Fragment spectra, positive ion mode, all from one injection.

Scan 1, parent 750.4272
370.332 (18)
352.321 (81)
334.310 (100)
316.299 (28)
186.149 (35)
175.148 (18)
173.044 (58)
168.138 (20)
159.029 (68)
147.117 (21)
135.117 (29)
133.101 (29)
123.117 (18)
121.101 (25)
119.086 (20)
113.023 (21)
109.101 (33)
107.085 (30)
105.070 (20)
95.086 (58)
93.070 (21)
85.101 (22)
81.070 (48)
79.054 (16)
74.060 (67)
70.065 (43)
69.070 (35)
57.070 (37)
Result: Tentative composition C36H64NO15+. (p = 0.70). Elutes at 6.2 min.
Peak assignments: 57.070 = C4H9+ | 69.070 = C5H9+ | 70.065 = C4H8N+ | 74.060 = C3H8NO+ | 79.054 = C6H7+ | 81.070 = C6H9+ | 85.101 = C6H13+ | 93.070 = C7H9+ | 95.086 = C7H11+ | 105.070 = C8H9+ | 107.085 = C8H11+ | 109.101 = C8H13+ | 113.023 = C5H5O3+ | 119.086 = C9H11+ | 121.101 = C9H13+ | 123.117 = C9H15+ | 133.101 = C10H13+ | 135.117 = C10H15+ | 147.117 = C11H15+ | 159.029 = C6H7O5+ | 168.138 = C10H18NO+ | 173.044 = C7H9O5+ | 175.148 = C13H19+ | 186.149 = C10H20NO2+ | 316.299 = C22H38N+ | 334.310 = C22H40NO+ | 352.321 = C22H42NO2+ | 370.332 = C22H44NO3+

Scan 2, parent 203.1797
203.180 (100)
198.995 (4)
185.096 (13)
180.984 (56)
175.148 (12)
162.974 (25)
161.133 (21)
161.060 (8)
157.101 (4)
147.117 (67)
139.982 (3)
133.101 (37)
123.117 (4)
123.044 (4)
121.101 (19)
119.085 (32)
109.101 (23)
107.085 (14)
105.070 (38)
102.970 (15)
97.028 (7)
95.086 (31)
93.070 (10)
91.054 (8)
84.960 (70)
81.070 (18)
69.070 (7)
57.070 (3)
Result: Ion formula C15H23+; adduct and structure open. (p = 1.00). Elutes at 6.1 min.
Peak assignments: 57.070 = C4H9+ | 69.070 = C5H9+ | 81.070 = C6H9+ | 91.054 = C7H7+ | 93.070 = C7H9+ | 95.086 = C7H11+ | 105.070 = C8H9+ (loss of C7H14) | 107.085 = C8H11+ (loss of C7H12) | 109.101 = C8H13+ (loss of C7H10) | 119.085 = C9H11+ (loss of C6H12) | 121.101 = C9H13+ (loss of C6H10) | 123.117 = C9H15+ (loss of C6H8) | 133.101 = C10H13+ (loss of C5H10) | 147.117 = C11H15+ (loss of C4H8) | 161.133 = C12H17+ (loss of C3H6) | 175.148 = C13H19+ (loss of C2H4) | 203.180 = C15H23+ precursor

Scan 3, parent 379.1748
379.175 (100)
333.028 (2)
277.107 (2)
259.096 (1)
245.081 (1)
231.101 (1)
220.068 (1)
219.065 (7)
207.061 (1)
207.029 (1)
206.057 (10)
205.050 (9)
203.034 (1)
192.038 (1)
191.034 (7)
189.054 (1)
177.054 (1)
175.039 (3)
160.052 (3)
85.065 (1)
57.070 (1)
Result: [M+H]+ of C20H26O7; a weak lead is COc1cc2oc(=O)ccc2cc1C(OC(=O)CC(C)C)C(O)C(C)(C)O or something close to it. (p = 0.67). Elutes at 6.0 min.
Peak assignments: 57.070 = C4H9+ | 85.065 = C5H9O+ | 160.052 = C10H8O2+• | 175.039 = C10H7O3+ | 177.054 = C10H9O3+ | 189.054 = C11H9O3+ | 191.034 = C10H7O4+ | 203.034 = C11H7O4+ | 205.050 = C11H9O4+ | 206.057 = C11H10O4+• | 207.029 = C10H7O5+ | 219.065 = C12H11O4+ | 231.101 = C14H15O3+ | 245.081 = C14H13O4+ | 259.096 = C15H15O4+ | 277.107 = C15H17O5+ | 379.175 = C20H27O7+ precursor
Ranked candidates for C20H26O7 [M+H]+: COc1cc2oc(=O)ccc2cc1C(O)C(OC(=O)CC(C)C)C(C)(C)O, p=0.27 | COc1cc2oc(=O)ccc2cc1C(OC(=O)CC(C)C)C(O)C(C)(C)O, p=0.16 | CCC(C)C(=O)OC(C(O)c1cc2ccc(=O)oc2cc1OC)C(C)(C)O, p=0.04 | none of these, p=0.53

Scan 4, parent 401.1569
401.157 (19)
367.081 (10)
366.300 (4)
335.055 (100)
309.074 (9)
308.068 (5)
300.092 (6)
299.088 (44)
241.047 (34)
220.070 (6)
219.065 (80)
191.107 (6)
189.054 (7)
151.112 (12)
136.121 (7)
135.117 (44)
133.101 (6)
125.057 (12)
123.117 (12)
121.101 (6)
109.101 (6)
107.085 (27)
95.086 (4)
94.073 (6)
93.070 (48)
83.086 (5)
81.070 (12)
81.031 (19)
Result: Tentatively COc1cc2oc(=O)ccc2cc1C(OC(=O)CC(C)C)C(O)C(C)(C)O (C20H26O7, [M+Na]+). Likely class: Coumarins and derivatives. (p = 0.51). Elutes at 6.4 min.
Peak assignments: 81.031 = C3H6NaO+ | 81.070 = C6H9+ | 83.086 = C6H11+ | 93.070 = C7H9+ | 95.086 = C7H11+ | 107.085 = C8H11+ | 109.101 = C8H13+ | 121.101 = C9H13+ | 123.117 = C9H15+ | 125.057 = C5H10NaO2+ | 133.101 = C10H13+ | 135.117 = C10H15+ | 151.112 = C10H15O+ | 189.054 = C11H9O3+ | 191.107 = C12H15O2+ | 219.065 = C12H11O4+ | 241.047 = C12H10NaO4+ | 299.088 = C15H16NaO5+ | 401.157 = C20H26NaO7+ precursor
Ranked candidates for C20H26O7 [M+Na]+: COc1cc2oc(=O)ccc2cc1C(OC(=O)CC(C)C)C(O)C(C)(C)O, p=0.51 | COc1cc2oc(=O)ccc2cc1C(O)C(OC(=O)CC(C)C)C(C)(C)O, p=0.05 | none of these, p=0.44

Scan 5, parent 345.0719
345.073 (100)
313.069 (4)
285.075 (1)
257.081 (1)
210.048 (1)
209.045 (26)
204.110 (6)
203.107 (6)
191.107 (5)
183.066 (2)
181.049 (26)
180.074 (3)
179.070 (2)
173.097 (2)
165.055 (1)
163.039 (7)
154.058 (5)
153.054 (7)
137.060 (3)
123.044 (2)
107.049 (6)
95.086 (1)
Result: [M+Na]+ of C19H14O5; a weak lead is Tetrangomycin, CC1(O)CC(=O)c2c(ccc3c2C(=O)c2cccc(O)c2C3=O)C1 or something close to it. Another ion of the same compound would help confirm this. (p = 0.57). Elutes at 6.1 min.
Peak assignments: 107.049 = C7H7O+ | 123.044 = C7H7O2+ | 137.060 = C8H9O2+ | 153.054 = C8H9O3+ | 163.039 = C9H7O3+ | 165.055 = C9H9O3+ | 181.049 = C9H9O4+ | 209.045 = C10H9O5+ | 257.081 = C15H13O4+ (loss of C4HNaO) | 345.073 = C19H14NaO5+ precursor

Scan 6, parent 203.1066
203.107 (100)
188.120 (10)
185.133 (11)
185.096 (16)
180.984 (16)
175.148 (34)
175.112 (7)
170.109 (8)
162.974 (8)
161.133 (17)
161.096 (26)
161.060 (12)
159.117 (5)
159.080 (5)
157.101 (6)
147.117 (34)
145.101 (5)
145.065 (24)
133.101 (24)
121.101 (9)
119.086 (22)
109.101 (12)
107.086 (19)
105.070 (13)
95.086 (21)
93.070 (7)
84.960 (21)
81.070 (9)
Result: Ion formula C13H15O2+; adduct and structure open. May be an in-source fragment. (p = 0.97). Elutes at 6.3 min.
Peak assignments: 81.070 = C6H9+ | 93.070 = C7H9+ | 95.086 = C7H11+ | 105.070 = C8H9+ (loss of C5H6O2) | 107.086 = C8H11+ (loss of C5H4O2) | 119.086 = C9H11+ (loss of C4H4O2) | 121.101 = C9H13+ (loss of C4H2O2) | 133.101 = C10H13+ (loss of C3H2O2) | 145.065 = C10H9O+ (loss of C3H6O) | 145.101 = C11H13+ (loss of C2H2O2) | 147.117 = C11H15+ (loss of C2O2) | 157.101 = C12H13+ (loss of CH2O2) | 159.080 = C11H11O+ (loss of C2H4O) | 159.117 = C12H15+ (loss of CO2) | 161.060 = C10H9O2+ (loss of C3H6) | 161.096 = C11H13O+ (loss of C2H2O) | 175.112 = C12H15O+ (loss of CO) | 185.096 = C13H13O+ (loss of H2O) | 203.107 = C13H15O2+ precursor

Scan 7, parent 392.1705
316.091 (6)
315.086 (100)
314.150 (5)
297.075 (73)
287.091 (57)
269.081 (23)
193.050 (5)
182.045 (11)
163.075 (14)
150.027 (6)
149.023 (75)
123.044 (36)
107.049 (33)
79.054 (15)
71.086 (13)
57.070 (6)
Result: Ion C20H26NO7+, likely [M+NH4]+ of C20H22O7; structure open. (p = 0.82). Elutes at 6.0 min.
Peak assignments: 57.070 = C4H9+ | 71.086 = C5H11+ | 79.054 = C6H7+ | 107.049 = C7H7O+ | 123.044 = C7H7O2+ | 149.023 = C8H5O3+ | 163.075 = C10H11O2+ | 182.045 = C8H8NO4+ | 193.050 = C10H9O4+ | 287.091 = C16H15O5+ | 297.075 = C17H13O5+ (loss of C3H13NO2) | 315.086 = C17H15O6+ (loss of C3H11NO)

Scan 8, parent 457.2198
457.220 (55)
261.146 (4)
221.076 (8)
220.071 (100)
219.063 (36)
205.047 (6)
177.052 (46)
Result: [M+Na]+ of C24H34O7; a weak lead is Verrucosidinol, COc1c(C)c(C(C)(O)C(O)C(C)=CC(C)=CC2(C)OC(C)C3(C)OC23)oc(=O)c1C or something close to it. (p = 0.55). Elutes at 6.4 min.
Peak assignments: 177.052 = C8H10NaO3+ | 205.047 = C9H10NaO4+ | 219.063 = C10H12NaO4+ | 220.071 = C10H13NaO4+• | 261.146 = C14H22NaO3+ | 457.220 = C24H34NaO7+ precursor
Ranked candidates for C24H34O7 [M+Na]+: Penicyrone B, COc1c(C)c(C(C)(O)C=C(C)C(O)C(C)=CC2(C)OC(C)C3(C)OC23)oc(=O)c1C, p=0.23 | Verrucosidinol, COc1c(C)c(C(C)(O)C(O)C(C)=CC(C)=CC2(C)OC(C)C3(C)OC23)oc(=O)c1C, p=0.12 | Methyl norpenicyrone, COc1cc(=O)oc(C(C)(O)C=C(C)C(OC)C(C)=CC2(C)OC(C)C3(C)OC23)c1C, p=0.05 | none of these, p=0.60

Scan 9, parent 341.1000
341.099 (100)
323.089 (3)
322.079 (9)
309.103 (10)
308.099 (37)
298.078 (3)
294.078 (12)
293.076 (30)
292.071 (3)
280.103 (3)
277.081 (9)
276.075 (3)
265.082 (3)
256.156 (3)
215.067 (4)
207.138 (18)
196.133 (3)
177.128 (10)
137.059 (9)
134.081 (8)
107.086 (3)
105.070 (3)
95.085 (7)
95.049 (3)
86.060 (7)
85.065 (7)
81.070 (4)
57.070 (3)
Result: By mass alone: 134.081 C5H12NO3+, 107.086 C8H11+, 105.070 C8H9+, 95.085 C7H11+, 86.060 C4H8NO+, 85.065 C5H9O+, 81.070 C6H9+, 57.070 C4H9+. Elutes at 6.1 min.

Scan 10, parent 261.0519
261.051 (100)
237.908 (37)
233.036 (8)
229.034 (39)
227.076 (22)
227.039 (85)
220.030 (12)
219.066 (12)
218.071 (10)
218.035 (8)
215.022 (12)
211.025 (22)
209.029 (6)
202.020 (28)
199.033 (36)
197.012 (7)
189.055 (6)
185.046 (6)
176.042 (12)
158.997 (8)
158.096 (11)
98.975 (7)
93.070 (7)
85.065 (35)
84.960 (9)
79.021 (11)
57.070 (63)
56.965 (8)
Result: Reads as inorganic or metal-containing ion. This scan alone may not settle the call. (p = 0.78). Elutes at 6.2 min.

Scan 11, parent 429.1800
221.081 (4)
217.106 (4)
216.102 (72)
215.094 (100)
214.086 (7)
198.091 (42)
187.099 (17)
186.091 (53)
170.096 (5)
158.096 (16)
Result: The ion at 215.094 would be the monomer if this is a proton-bound dimer. Candidate ion formulas, none certain: C26H25N2O4+ 0.41; C18H29N4O6S+ 0.14. By mass alone: 170.096 C12H12N+, 158.096 C11H12N+. Elutes at 5.8 min.

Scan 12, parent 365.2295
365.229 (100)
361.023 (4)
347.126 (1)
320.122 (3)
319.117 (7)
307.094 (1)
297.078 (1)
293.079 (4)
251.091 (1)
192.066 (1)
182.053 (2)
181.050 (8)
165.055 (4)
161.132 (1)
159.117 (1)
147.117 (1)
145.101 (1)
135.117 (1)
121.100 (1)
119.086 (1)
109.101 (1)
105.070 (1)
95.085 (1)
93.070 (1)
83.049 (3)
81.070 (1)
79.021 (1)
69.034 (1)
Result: By mass alone: 161.132 C12H17+, 159.117 C12H15+, 147.117 C11H15+, 145.101 C11H13+, 135.117 C10H15+, 121.100 C9H13+, 119.086 C9H11+, 109.101 C8H13+, 105.070 C8H9+, 95.085 C7H11+, 93.070 C7H9+, 83.049 C5H7O+, 81.070 C6H9+, 69.034 C4H5O+. Elutes at 5.9 min.

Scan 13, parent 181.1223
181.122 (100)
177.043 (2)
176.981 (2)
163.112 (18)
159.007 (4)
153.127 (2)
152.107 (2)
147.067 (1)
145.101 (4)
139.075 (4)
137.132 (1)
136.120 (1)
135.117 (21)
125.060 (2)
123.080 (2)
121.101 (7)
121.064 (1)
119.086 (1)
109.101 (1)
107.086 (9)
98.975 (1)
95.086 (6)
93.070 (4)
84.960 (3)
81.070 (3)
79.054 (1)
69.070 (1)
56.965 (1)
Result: Likely Dihydroactinidiolide, CC1(C)CCCC2(C)OC(=O)C=C12 (C11H16O2, [M+H]+). (p = 0.82). Elutes at 6.1 min.
Peak assignments: 69.070 = C5H9+ | 79.054 = C6H7+ | 81.070 = C6H9+ | 93.070 = C7H9+ (loss of C4H8O2) | 95.086 = C7H11+ (loss of C4H6O2) | 107.086 = C8H11+ (loss of C3H6O2) | 109.101 = C8H13+ (loss of C3H4O2) | 119.086 = C9H11+ (loss of C2H6O2) | 121.064 = C8H9O+ (loss of C3H8O) | 121.101 = C9H13+ (loss of C2H4O2) | 123.080 = C8H11O+ (loss of C3H6O) | 125.060 = C7H9O2+ (loss of C4H8) | 135.117 = C10H15+ (loss of CH2O2) | 137.132 = C10H17+ (loss of CO2) | 139.075 = C8H11O2+ (loss of C3H6) | 145.101 = C11H13+ (loss of 2 H2O) | 153.127 = C10H17O+ (loss of CO) | 163.112 = C11H15O+ (loss of H2O) | 181.122 = C11H17O2+ precursor
Ranked candidates for C11H16O2 [M+H]+: Dihydroactinidiolide, CC1(C)CCCC2(C)OC(=O)C=C12, p=0.82 | none of these, p=0.18

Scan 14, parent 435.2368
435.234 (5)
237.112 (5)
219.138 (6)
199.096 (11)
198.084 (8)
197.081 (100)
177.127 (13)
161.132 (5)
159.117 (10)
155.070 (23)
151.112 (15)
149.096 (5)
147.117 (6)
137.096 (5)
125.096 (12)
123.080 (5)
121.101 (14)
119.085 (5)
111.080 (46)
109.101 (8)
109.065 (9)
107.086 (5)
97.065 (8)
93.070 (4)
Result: Likely Penicyrone B, COc1c(C)c(C(C)(O)C=C(C)C(O)C(C)=CC2(C)OC(C)C3(C)OC23)oc(=O)c1C or a close isomer (C24H34O7, [M+H]+). (p = 0.73). Elutes at 6.2 min.
Peak assignments: 93.070 = C7H9+ | 97.065 = C6H9O+ | 107.086 = C8H11+ | 109.065 = C7H9O+ | 109.101 = C8H13+ | 111.080 = C7H11O+ | 119.085 = C9H11+ | 121.101 = C9H13+ | 123.080 = C8H11O+ | 125.096 = C8H13O+ | 137.096 = C9H13O+ | 147.117 = C11H15+ | 149.096 = C10H13O+ | 151.112 = C10H15O+ | 155.070 = C8H11O3+ | 159.117 = C12H15+ | 161.132 = C12H17+ | 177.127 = C12H17O+ | 197.081 = C10H13O4+ | 199.096 = C10H15O4+ | 219.138 = C14H19O2+ | 237.112 = C13H17O4+ | 435.234 = C24H35O7+ precursor
Ranked candidates for C24H34O7 [M+H]+: Penicyrone B, COc1c(C)c(C(C)(O)C=C(C)C(O)C(C)=CC2(C)OC(C)C3(C)OC23)oc(=O)c1C, p=0.07 | Verrucosidinol, COc1c(C)c(C(C)(O)C(O)C(C)=CC(C)=CC2(C)OC(C)C3(C)OC23)oc(=O)c1C, p=0.06 | none of these, p=0.87

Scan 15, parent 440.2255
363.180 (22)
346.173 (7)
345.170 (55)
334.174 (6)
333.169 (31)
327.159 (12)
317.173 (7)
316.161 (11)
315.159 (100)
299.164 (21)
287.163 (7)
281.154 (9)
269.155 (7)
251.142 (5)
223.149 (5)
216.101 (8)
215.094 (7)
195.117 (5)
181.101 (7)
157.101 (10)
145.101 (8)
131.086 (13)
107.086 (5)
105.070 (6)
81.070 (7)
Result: Tentative composition C22H34NO8+. (p = 0.59). Elutes at 6.3 min.
Peak assignments: 81.070 = C6H9+ | 105.070 = C8H9+ | 107.086 = C8H11+ | 131.086 = C10H11+ | 145.101 = C11H13+ | 157.101 = C12H13+ | 181.101 = C14H13+ | 195.117 = C15H15+ | 216.101 = C13H14NO2+ | 223.149 = C17H19+ | 281.154 = C19H21O2+ | 287.163 = C18H23O3+ | 299.164 = C19H23O3+ | 315.159 = C19H23O4+ | 317.173 = C19H25O4+ | 327.159 = C20H23O4+ | 333.169 = C19H25O5+ | 345.170 = C20H25O5+ (loss of C2H9NO3) | 363.180 = C20H27O6+ (loss of C2H7NO2)

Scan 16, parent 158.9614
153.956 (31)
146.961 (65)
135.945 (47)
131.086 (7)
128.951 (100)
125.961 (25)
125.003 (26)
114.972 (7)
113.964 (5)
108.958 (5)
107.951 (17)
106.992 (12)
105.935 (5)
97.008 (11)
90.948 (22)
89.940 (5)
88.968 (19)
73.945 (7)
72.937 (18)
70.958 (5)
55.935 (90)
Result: Reads as inorganic or metal-containing ion. (p = 0.80). Elutes at 6.3 min.

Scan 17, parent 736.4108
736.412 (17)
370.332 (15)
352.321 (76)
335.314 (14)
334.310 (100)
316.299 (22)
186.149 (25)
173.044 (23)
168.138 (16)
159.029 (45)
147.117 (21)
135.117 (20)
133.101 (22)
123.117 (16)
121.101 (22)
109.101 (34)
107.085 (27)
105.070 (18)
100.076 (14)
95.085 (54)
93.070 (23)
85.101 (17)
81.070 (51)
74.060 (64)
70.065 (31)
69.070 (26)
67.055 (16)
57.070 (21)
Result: Tentative composition C35H62NO15+. (p = 0.80). Elutes at 5.8 min.
Peak assignments: 57.070 = C4H9+ | 67.055 = C5H7+ | 69.070 = C5H9+ | 70.065 = C4H8N+ | 74.060 = C3H8NO+ | 81.070 = C6H9+ | 85.101 = C6H13+ | 93.070 = C7H9+ | 95.085 = C7H11+ | 100.076 = C5H10NO+ | 105.070 = C8H9+ | 107.085 = C8H11+ | 109.101 = C8H13+ | 121.101 = C9H13+ | 123.117 = C9H15+ | 133.101 = C10H13+ | 135.117 = C10H15+ | 147.117 = C11H15+ | 159.029 = C6H7O5+ | 168.138 = C10H18NO+ | 173.044 = C7H9O5+ | 186.149 = C10H20NO2+ | 316.299 = C22H38N+ | 334.310 = C22H40NO+ | 352.321 = C22H42NO2+ | 370.332 = C22H44NO3+ | 736.412 = C35H62NO15+ precursor

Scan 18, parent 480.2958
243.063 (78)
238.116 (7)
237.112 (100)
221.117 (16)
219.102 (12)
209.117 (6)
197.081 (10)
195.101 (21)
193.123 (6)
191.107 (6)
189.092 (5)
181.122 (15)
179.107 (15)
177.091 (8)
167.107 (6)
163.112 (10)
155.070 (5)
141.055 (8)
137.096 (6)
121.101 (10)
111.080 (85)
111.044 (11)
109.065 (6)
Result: Tentative composition C26H42NO7+. This scan alone may not settle the call. (p = 0.72). Elutes at 6.0 min.
Peak assignments: 109.065 = C7H9O+ | 111.044 = C6H7O2+ | 111.080 = C7H11O+ | 121.101 = C9H13+ | 137.096 = C9H13O+ | 141.055 = C7H9O3+ | 155.070 = C8H11O3+ | 163.112 = C11H15O+ | 167.107 = C10H15O2+ | 177.091 = C11H13O2+ | 179.107 = C11H15O2+ | 181.122 = C11H17O2+ | 189.092 = C12H13O2+ | 191.107 = C12H15O2+ | 193.123 = C12H17O2+ | 195.101 = C11H15O3+ | 197.081 = C10H13O4+ | 209.117 = C12H17O3+ | 219.102 = C13H15O3+ | 221.117 = C13H17O3+ | 237.112 = C13H17O4+

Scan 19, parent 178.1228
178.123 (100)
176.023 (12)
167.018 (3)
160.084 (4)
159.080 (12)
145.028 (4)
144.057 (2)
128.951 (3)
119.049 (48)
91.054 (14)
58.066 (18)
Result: Tentative composition C11H16NO+. May be an in-source fragment. (p = 0.73). Elutes at 5.9 min.
Peak assignments: 58.066 = C3H8N+ | 91.054 = C7H7+ (loss of C4H9NO) | 119.049 = C8H7O+ (loss of C3H9N) | 178.123 = C11H16NO+ precursor

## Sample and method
MS platform: Q-Exactive plus
Sample metadata: material: NIH standard mixture; method: MS1 resolution 17K, TOP8; dose: concentration level 1; run type: standard
Dataset: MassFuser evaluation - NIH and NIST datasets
